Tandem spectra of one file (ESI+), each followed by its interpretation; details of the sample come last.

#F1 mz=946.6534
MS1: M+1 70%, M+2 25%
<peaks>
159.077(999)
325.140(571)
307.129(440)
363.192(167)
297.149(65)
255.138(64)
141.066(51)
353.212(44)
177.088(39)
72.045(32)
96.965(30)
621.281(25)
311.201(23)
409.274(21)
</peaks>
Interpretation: Low-mass fragments fit 159.077 C6H11N2O3+, 141.066 C6H9N2O2+. Elutes at 6.8 min. CE 27.5.

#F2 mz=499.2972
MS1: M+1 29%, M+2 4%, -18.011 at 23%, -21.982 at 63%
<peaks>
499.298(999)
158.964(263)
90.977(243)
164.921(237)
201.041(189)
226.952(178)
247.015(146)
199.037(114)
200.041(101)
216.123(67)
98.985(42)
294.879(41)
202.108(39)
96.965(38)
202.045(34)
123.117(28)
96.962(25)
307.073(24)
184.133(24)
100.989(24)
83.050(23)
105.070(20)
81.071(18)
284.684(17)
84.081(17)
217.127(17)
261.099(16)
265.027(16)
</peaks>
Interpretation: Low-mass fragments fit 123.117 C9H15+, 105.070 C8H9+, 84.081 C5H10N+, 81.071 C6H9+. Elutes at 5.8 min. CE 27.5.

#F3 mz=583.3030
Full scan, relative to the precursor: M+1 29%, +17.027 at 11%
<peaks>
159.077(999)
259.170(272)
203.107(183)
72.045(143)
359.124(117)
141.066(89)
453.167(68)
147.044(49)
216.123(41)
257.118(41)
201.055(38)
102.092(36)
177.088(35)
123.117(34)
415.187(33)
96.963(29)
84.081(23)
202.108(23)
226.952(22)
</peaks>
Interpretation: Tentative formulas, best first: C32H43N2O8+ (score 0.53, explains 87%). Assuming C32H43N2O8+: assigned ions: 453.167 C24H25N2O7+, 359.124 C18H19N2O6+, 259.170 C17H23O2+, 257.118 C16H17O3+, 216.123 C10H18NO4+, 203.107 C13H15O2+, 159.077 C6H11N2O3+, 147.044 C9H7O2+, 141.066 C6H9N2O2+, 72.045 C3H6NO+. Elutes at 6.5 min. CE 27.5.

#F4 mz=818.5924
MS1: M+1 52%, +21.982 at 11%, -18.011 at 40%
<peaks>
184.074(999) C5H15NO4P+
86.097(56) C5H12N+
</peaks>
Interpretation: Likely the lipid PC 36:2;O2 (C44H84NO10P, [M+H]+). Elutes at 6.8 min. CE 27.5.

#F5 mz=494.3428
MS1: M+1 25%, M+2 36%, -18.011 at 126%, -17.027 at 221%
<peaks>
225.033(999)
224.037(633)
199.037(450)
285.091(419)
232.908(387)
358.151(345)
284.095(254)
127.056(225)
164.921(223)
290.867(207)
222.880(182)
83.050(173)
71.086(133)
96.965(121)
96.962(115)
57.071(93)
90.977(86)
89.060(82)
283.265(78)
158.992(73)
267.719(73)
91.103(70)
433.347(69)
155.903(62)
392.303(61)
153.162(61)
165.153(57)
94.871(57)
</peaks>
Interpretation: Low-mass fragments fit 89.060 C4H9O2+, 71.086 C5H11+. Elutes at 5.9 min. CE 27.5.

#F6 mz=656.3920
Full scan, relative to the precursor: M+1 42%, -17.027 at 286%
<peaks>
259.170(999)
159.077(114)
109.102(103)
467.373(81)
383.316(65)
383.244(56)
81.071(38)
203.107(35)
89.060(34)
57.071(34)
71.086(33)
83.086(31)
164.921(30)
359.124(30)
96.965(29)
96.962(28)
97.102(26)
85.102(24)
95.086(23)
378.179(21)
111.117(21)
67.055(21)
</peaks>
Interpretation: Low-mass fragments fit 159.077 C6H11N2O3+, 109.102 C8H13+. Tentative formulas, best first: C36H54N3O8+ (score 0.41, explains 82%). Elutes at 6.6 min. CE 27.5.

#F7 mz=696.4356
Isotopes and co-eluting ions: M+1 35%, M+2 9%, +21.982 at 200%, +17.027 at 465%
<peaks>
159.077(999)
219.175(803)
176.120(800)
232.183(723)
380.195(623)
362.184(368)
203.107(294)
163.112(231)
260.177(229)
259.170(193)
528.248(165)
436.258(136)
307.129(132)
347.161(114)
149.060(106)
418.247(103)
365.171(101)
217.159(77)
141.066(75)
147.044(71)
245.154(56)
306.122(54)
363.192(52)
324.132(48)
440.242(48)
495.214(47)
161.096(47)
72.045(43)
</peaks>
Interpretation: Low-mass fragments fit 163.112 C11H15O+, 159.077 C6H11N2O3+, 141.066 C6H9N2O2+. Elutes at 5.7 min. CE 27.5.

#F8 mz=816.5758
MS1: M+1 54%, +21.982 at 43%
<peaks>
184.074(999) C5H15NO4P+
89.060(143)
133.086(103)
86.097(60) C5H12N+
135.117(47) C10H15+
71.086(41) C5H11+
57.071(37)
85.102(32)
149.118(29)
96.965(25)
125.000(23)
87.045(22)
177.113(21)
</peaks>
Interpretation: Tentative composition C44H83NO10P+. This spectrum alone may not be enough to confirm it. Elutes at 5.7 min. CE 27.5.

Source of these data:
Sample origin: Homo sapiens
MS platform: Thermo Q Exactive Orbitrap
Preparation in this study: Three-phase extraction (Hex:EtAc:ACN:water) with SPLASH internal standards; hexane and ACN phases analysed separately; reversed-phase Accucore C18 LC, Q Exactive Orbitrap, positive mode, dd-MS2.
Material: adipose tissue
Clinical group: healthy
Extract: acetonitrile phase (polar lipids)
This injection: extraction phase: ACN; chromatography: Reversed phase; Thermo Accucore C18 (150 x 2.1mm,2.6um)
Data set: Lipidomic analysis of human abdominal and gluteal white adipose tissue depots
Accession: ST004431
